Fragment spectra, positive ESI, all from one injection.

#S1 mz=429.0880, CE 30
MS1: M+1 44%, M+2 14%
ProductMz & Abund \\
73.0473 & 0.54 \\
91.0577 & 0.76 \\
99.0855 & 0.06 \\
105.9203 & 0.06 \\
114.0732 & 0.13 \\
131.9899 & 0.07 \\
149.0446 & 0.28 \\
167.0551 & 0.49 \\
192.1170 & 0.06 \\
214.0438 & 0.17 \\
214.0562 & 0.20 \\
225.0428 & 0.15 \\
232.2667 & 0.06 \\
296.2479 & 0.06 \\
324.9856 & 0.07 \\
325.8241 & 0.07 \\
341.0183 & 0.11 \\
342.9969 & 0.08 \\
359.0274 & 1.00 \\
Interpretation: Reads as siloxane background ion. (p = 0.95). RT 4.6 min.

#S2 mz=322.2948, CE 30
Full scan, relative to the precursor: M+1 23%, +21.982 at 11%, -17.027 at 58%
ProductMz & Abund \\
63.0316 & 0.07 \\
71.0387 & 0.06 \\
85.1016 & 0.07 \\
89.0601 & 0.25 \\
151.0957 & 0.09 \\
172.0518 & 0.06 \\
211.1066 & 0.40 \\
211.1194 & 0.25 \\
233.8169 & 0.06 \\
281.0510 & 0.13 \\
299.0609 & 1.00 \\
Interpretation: Small ions: 89.0601 C4H9O2+, 85.1016 C6H13+. Often a marker: 89.0601 (polyethylene glycol unit); isomers are possible. RT 4.7 min.

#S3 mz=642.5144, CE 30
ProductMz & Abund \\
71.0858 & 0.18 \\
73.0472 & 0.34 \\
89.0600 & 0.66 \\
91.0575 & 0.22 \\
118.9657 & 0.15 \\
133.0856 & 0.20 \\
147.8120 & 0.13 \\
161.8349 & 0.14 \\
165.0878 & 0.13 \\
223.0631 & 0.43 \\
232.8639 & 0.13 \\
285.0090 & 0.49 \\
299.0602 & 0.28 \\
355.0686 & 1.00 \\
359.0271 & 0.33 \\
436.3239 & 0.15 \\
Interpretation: Reads as siloxane background ion. (p = 0.95) The spectrum may be mixed. RT 4.7 min.

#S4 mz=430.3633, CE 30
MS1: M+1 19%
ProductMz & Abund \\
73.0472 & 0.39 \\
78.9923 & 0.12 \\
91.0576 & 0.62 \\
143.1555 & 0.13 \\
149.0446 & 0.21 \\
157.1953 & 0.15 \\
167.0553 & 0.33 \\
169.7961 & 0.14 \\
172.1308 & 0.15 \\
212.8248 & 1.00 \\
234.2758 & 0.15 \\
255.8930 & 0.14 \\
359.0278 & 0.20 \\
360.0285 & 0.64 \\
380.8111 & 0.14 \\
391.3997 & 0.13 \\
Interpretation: Small ions: 157.1953 C11H25+, 149.0446 C5H9O5+. RT 4.7 min.

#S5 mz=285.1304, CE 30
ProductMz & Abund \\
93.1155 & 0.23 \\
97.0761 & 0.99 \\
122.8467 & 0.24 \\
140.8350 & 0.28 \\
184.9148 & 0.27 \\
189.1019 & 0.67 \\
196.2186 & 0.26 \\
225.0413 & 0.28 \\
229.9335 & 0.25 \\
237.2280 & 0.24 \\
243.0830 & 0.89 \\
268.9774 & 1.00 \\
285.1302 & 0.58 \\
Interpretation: Mass differences fit C3H6 to 243.0830. Small ions: 97.0761 C5H9N2+. RT 4.7 min.

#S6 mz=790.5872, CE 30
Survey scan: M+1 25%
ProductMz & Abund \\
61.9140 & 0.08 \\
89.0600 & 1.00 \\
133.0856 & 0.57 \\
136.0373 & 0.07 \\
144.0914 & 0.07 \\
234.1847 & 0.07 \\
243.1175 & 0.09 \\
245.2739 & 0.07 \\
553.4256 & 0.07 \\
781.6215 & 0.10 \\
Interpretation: Small ions: 133.0856 C6H13O3+, 89.0600 C4H9O2+. Often a marker: 133.0856 (polyethylene glycol unit), 89.0600 (polyethylene glycol unit); isomers are possible. RT 4.7 min.

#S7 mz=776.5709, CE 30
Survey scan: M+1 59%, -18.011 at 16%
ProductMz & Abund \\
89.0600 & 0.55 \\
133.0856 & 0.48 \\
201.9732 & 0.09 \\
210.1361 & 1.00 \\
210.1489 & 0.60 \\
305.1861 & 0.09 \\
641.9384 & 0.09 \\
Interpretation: Small ions: 133.0856 C6H13O3+, 89.0600 C4H9O2+. Often a marker: 133.0856 (polyethylene glycol unit), 89.0600 (polyethylene glycol unit); isomers are possible. RT 4.7 min.

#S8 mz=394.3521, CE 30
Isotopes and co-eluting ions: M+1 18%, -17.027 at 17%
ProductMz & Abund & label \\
52.9998 & 0.14 &  \\
61.9841 & 0.17 &  \\
89.0600 & 1.00 &  \\
119.0919 & 0.12 &  \\
133.0858 & 0.73 &  \\
141.0944 & 0.14 &  \\
142.1329 & 0.12 &  \\
161.9572 & 0.14 &  \\
195.1226 & 0.67 & C8H19O5+ (C13H29N lost) \\
197.0180 & 0.13 &  \\
216.7458 & 0.16 &  \\
251.8944 & 0.14 &  \\
308.8886 & 0.13 &  \\
Interpretation: Ion formula probably C21H48NO5+. This spectrum alone may not be enough to confirm it. (p = 0.82). RT 4.7 min.
Candidates for C21H44O5 [M+NH4]+, with the chance of each: 2-[2-[2-(2-tridecoxyethoxy)ethoxy]ethoxy]ethanol, CCCCCCCCCCCCCOCCOCCOCCOCCO, p=0.11; other, p=0.89

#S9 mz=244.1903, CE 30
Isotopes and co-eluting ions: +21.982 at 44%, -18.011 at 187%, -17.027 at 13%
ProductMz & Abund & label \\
52.9946 & 0.57 &  \\
53.9734 & 0.49 &  \\
55.0812 & 0.65 &  \\
55.9247 & 0.54 &  \\
81.0702 & 0.79 & C6H9+ (C7H17NO3 lost) \\
95.0857 & 0.71 & C7H11+ (C6H15NO3 lost) \\
107.0857 & 0.65 & C8H11+ (C5H15NO3 lost) \\
163.1481 & 0.65 & C12H19+ (CH7NO3 lost) \\
226.1798 & 1.00 & C13H24NO2+ (H2O lost) \\
Interpretation: [M+H]+ of C13H25NO3; a weak lead is N-Undecanoylglycine, CCCCCCCCCCC(=O)NCC(=O)O or something close to it. (p = 0.51). RT 4.7 min.
Candidates for C13H25NO3 [M+H]+, with the chance of each: N-Undecanoylglycine, CCCCCCCCCCC(=O)NCC(=O)O, p=0.51; other, p=0.49

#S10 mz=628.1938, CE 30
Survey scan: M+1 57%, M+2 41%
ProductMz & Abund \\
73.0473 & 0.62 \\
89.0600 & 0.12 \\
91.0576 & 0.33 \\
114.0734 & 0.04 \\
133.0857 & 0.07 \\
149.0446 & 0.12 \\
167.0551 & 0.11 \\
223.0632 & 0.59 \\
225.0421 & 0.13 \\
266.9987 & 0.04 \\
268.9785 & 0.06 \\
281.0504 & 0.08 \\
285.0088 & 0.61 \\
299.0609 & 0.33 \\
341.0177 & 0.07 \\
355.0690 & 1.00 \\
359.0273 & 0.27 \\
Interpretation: Reads as siloxane background ion. (p = 0.95). RT 4.7 min.

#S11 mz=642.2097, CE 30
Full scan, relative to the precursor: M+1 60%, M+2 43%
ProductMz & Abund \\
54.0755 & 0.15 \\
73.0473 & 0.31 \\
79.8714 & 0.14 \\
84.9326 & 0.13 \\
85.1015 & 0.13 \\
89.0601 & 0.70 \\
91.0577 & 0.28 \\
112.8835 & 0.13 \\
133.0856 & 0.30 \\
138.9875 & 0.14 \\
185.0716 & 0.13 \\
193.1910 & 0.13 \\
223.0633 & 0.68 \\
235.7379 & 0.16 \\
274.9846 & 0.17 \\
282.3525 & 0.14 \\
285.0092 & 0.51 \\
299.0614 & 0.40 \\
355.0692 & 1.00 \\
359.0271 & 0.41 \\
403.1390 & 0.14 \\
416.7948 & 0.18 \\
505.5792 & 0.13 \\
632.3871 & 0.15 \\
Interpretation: Reads as siloxane background ion. This scan alone may not settle the call. (p = 0.93). RT 4.7 min.

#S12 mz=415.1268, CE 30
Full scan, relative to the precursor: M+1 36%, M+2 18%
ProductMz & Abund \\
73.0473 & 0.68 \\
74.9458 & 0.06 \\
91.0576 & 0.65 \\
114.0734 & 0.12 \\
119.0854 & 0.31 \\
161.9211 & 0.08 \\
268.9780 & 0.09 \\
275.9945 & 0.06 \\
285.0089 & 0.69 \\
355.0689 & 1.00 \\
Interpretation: Reads as siloxane background ion. (p = 0.95). RT 4.7 min.

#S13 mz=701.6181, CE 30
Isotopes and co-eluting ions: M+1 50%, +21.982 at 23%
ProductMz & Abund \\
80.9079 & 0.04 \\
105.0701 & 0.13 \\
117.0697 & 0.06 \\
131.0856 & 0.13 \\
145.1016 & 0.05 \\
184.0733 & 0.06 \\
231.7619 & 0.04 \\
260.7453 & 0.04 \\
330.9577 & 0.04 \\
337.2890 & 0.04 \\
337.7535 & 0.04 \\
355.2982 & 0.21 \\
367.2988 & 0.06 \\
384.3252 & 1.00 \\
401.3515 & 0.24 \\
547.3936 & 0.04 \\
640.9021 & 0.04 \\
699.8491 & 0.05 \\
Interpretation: Ion formula probably C44H81N2O4+. RT 4.7 min.

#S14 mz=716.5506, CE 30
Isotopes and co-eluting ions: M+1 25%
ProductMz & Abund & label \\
87.0445 & 0.12 & C4H7O2+ \\
89.0601 & 1.00 & C4H9O2+ \\
95.9970 & 0.07 &  \\
133.0858 & 0.62 & C6H13O3+ \\
219.8357 & 0.06 &  \\
331.9353 & 0.07 &  \\
381.9615 & 0.06 &  \\
435.6664 & 0.07 &  \\
437.8530 & 0.07 &  \\
440.7248 & 0.07 &  \\
468.5087 & 0.06 &  \\
600.6193 & 0.08 &  \\
Interpretation: Ion C36H78NO12+, likely [M+NH4]+ of C36H74O12; structure open. This scan alone may not settle the call. (p = 0.72). RT 4.7 min.
Candidates for C36H74O12 [M+NH4]+, with the chance of each: CCCCCCCCCCCCCCOCCOCCOCCOCCOCCOCCOCCOCCOCCOCCOCCO, p=0.33; other, p=0.67

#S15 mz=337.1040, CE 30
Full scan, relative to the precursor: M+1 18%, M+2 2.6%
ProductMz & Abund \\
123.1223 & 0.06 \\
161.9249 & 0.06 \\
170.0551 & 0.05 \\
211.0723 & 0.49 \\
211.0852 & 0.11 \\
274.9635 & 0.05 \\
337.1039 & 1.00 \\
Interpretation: No confident match or formula. RT 4.7 min.

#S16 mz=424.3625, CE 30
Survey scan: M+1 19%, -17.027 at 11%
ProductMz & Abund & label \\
67.9178 & 0.14 &  \\
80.8676 & 0.15 &  \\
89.0601 & 1.00 &  \\
133.0857 & 0.74 &  \\
239.1482 & 0.26 & C10H23O6+ (C12H27N lost) \\
352.7701 & 0.13 &  \\
Interpretation: [M+NH4]+ of C22H46O6; probably Laureth-5, CCCCCCCCCCCCOCCOCCOCCOCCOCCO or a near isomer. (p = 0.89). RT 4.7 min.
Candidates for C22H46O6 [M+NH4]+, with the chance of each: Laureth-5, CCCCCCCCCCCCOCCOCCOCCOCCOCCO, p=0.34; CCCCCCCCCCC(C)OCCOCCOCCOCCOCCO, p=0.06; other, p=0.60

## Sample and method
Acquired on: Thermo Q Exactive HF-X Orbitrap
This injection: method: reversed phase C30, polarity switching; run type: pooled QC; sec fraction: QC Pool; sample source: Plasma VLDL Fraction; material: Blood (plasma); chromatography: Reversed phase; Thermo Accucore C30 (150 x 2.1 mm, 2.6 µm)
Title: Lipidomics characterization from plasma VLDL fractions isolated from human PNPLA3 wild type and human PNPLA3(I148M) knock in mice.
